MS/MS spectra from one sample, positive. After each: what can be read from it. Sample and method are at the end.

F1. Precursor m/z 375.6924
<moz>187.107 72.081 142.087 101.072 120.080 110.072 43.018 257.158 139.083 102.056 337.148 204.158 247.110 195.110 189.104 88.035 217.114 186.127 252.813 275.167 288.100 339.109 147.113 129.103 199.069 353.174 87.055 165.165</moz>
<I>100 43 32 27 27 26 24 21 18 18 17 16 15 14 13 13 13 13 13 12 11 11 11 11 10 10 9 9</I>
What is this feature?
By mass alone: 129.103 C6H13N2O+, 87.055 C3H7N2O+, 72.081 C4H10N+, 43.018 C2H3O+.

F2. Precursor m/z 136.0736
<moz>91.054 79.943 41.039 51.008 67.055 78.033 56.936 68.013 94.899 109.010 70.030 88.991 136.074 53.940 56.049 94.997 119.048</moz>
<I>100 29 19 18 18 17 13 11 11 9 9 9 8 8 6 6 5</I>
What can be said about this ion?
By mass alone: 91.054 C7H7+, 78.033 C5H4N+, 68.013 C3H2NO+, 56.049 C3H6N+, 41.039 C3H5+. Often a marker: 91.054 (benzyl or tropylium); isomers are possible.

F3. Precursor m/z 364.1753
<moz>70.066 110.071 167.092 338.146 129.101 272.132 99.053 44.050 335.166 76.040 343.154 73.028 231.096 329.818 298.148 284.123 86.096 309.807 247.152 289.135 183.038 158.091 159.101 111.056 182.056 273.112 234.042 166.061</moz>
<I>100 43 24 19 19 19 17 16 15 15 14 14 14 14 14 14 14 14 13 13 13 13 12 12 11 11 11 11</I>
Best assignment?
Precursor loses C3H9NO2 to 273.112. By mass alone: 111.056 C5H7N2O+, 86.096 C5H12N+, 76.040 C2H6NO2+, 73.028 C3H5O2+, 70.066 C4H8N+, 44.050 C2H6N+. Often a marker: 70.066 (proline immonium); isomers are possible.

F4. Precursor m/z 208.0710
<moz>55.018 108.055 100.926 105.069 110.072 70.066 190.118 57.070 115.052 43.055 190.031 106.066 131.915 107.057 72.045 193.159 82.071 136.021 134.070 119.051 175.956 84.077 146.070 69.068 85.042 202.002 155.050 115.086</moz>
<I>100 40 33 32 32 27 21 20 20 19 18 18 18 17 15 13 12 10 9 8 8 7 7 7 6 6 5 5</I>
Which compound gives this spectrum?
By mass alone: 105.069 C8H9+, 72.045 C3H6NO+, 70.066 C4H8N+, 55.018 C3H3O+, 43.055 C3H7+. Often a marker: 70.066 (proline immonium); isomers are possible.

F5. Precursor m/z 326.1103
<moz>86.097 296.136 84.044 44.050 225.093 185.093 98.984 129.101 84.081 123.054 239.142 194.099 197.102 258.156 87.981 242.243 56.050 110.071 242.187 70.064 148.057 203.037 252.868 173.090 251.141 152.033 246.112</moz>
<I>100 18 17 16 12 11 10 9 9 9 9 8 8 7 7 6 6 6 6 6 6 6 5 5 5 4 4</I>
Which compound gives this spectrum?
By mass alone: 86.097 C5H12N+, 84.081 C5H10N+, 84.044 C4H6NO+, 56.050 C3H6N+, 44.050 C2H6N+. Often a marker: 86.097 (leucine or isoleucine immonium), 84.044 (glutamate or glutamine fragment); isomers are possible.

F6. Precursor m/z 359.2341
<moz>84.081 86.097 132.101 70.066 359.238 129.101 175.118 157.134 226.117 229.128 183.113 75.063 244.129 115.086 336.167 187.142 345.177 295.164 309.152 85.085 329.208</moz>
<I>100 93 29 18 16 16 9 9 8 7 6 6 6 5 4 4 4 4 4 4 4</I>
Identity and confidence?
Tentative formulas, best first: C21H31N2O3+ (60% of fragment height). By mass alone: 157.134 C8H17N2O+, 86.097 C5H12N+, 84.081 C5H10N+, 70.066 C4H8N+. Often a marker: 86.097 (leucine or isoleucine immonium), 84.081 (lysine or pipecolate immonium), 70.066 (proline immonium); isomers are possible.

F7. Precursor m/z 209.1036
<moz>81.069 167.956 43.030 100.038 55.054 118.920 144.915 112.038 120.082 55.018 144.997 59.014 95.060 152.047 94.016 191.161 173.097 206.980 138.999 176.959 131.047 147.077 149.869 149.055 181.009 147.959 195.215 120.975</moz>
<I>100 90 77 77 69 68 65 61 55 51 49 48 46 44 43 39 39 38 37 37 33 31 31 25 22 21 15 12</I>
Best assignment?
By mass alone: 95.060 C5H7N2+, 81.069 C6H9+, 59.014 C2H3O2+, 55.054 C4H7+.

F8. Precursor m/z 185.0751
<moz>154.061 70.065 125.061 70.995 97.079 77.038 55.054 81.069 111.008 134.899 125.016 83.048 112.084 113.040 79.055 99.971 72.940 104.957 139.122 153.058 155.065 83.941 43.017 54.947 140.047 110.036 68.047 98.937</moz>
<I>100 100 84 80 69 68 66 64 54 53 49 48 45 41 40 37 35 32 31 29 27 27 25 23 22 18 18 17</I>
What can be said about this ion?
By mass alone: 81.069 C6H9+, 79.055 C6H7+, 77.038 C6H5+, 70.065 C4H8N+, 55.054 C4H7+, 43.017 C2H3O+. Often a marker: 70.065 (proline immonium); isomers are possible.

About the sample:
Organism: Homo sapiens
Mass spectrometer: 6545 Q-TOF LC/MS
Study: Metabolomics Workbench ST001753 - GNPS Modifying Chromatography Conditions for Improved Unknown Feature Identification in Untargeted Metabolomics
